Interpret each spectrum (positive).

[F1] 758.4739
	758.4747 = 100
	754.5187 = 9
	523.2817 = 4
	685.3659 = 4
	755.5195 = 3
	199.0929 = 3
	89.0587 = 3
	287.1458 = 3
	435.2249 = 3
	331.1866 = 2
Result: Fragments with one fitting formula: 89.0587 C4H9O2+. Often a marker: 89.0587 (polyethylene glycol unit); isomers are possible. Retention 10.8 min.

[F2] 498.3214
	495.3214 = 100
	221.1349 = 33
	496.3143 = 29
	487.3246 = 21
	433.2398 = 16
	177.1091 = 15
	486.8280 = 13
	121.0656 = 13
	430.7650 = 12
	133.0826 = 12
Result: No confident match or formula. Retention 11.5 min.

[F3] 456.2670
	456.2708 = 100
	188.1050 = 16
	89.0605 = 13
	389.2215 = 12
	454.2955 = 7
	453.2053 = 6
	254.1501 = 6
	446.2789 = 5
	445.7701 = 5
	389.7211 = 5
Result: Fragments with one fitting formula: 89.0605 C4H9O2+. Often a marker: 89.0605 (polyethylene glycol unit); isomers are possible. Retention 14.4 min.

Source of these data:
Species: Citrus sinensis
MS platform: maXis 4G
Study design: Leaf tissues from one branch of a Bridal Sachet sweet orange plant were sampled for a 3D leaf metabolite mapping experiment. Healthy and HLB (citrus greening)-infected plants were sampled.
This injection: extract: ethanol (100%); material: leaf
Title: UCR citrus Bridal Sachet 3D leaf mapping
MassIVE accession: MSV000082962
